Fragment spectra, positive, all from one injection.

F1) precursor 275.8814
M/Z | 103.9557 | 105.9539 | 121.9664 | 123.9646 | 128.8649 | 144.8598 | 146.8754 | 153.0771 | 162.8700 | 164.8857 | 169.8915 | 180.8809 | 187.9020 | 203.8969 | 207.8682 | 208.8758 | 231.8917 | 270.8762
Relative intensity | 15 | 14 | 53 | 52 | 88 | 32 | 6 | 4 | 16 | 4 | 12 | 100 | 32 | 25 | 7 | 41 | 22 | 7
Likely inorganic or metal-containing ion. Estimated probability 0.80.

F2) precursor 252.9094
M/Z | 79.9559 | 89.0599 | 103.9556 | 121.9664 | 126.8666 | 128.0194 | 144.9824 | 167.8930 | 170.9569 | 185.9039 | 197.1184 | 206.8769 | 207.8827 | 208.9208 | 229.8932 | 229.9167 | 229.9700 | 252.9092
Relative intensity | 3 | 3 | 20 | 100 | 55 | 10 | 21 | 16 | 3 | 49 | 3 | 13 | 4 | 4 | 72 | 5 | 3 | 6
Likely inorganic or metal-containing ion. Estimated probability 0.80.

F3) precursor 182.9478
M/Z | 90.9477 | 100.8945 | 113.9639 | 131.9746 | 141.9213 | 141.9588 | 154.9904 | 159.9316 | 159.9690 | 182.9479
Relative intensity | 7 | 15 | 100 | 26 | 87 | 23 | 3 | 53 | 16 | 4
Likely inorganic or metal-containing ion. Estimated probability 0.80.

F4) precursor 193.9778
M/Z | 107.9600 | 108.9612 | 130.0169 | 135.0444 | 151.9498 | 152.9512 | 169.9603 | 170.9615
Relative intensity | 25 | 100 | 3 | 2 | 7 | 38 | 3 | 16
Likely inorganic or metal-containing ion. Estimated probability 0.80.

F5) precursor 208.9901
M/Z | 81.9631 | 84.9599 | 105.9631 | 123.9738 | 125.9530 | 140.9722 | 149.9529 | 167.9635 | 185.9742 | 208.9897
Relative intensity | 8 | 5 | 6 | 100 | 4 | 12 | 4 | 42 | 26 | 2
Likely inorganic or metal-containing ion. Estimated probability 0.80.

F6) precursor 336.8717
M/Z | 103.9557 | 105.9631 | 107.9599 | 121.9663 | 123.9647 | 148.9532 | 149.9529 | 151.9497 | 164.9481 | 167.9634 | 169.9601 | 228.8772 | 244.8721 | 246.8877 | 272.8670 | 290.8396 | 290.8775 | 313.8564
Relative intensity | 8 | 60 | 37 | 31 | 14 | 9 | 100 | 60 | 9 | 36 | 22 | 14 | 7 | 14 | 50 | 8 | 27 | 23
Likely inorganic or metal-containing ion. Estimated probability 0.80.

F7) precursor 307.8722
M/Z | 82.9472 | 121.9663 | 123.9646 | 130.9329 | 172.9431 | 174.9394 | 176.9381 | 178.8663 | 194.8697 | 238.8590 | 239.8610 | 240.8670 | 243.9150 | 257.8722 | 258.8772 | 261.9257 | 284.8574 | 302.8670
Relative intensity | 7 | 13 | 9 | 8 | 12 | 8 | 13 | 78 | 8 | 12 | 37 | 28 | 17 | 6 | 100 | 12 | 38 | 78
Likely inorganic or metal-containing ion. Estimated probability 0.80.

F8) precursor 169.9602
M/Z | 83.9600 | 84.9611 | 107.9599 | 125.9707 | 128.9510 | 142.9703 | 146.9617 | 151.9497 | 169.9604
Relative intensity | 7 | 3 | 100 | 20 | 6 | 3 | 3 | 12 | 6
Likely inorganic or metal-containing ion. Estimated probability 0.80.

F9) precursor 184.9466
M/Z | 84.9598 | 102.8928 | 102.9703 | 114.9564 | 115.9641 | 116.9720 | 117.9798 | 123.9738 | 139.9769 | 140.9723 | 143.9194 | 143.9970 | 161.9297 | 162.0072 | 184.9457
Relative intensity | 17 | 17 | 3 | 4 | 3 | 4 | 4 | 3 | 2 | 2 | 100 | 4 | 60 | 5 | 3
Likely inorganic or metal-containing ion. Estimated probability 0.80.

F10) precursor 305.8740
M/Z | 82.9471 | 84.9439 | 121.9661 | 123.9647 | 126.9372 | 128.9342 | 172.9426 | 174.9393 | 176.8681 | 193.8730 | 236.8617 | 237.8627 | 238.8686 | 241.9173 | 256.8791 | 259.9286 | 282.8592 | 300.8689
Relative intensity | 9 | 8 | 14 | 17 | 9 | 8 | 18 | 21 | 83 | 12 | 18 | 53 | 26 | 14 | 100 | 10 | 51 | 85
Likely inorganic or metal-containing ion. Estimated probability 0.80.

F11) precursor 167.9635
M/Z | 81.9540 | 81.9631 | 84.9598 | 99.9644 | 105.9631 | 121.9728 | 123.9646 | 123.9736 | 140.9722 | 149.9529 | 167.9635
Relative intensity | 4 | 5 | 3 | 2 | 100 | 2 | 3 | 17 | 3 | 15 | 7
Likely inorganic or metal-containing ion. Estimated probability 0.80.

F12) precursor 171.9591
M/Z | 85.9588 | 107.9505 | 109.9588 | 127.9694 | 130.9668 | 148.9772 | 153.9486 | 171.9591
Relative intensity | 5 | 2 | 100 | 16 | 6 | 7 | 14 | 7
Likely inorganic or metal-containing ion. Estimated probability 0.80.

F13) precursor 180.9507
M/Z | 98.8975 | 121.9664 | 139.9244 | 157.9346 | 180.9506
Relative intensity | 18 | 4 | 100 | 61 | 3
Likely inorganic or metal-containing ion. Estimated probability 0.80.

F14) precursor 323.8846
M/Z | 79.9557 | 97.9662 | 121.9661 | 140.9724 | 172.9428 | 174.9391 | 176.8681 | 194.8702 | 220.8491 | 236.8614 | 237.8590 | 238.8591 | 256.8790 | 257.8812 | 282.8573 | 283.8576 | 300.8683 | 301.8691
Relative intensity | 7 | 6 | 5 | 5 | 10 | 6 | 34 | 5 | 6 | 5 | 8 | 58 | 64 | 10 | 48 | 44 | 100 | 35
Likely inorganic or metal-containing ion. Estimated probability 0.80.

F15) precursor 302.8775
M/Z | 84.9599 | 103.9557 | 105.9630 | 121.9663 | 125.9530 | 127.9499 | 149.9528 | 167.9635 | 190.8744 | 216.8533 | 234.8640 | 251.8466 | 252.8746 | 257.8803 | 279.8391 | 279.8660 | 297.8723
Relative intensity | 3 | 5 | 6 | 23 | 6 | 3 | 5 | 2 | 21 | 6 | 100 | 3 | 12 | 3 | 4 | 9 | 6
Likely inorganic or metal-containing ion. Estimated probability 0.80.

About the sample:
MS platform: Q Exactive
Run type: blank
Method: positive mode, Fe/Cu/Zn infusion
Title: 06102022 QE pos-mode
Repository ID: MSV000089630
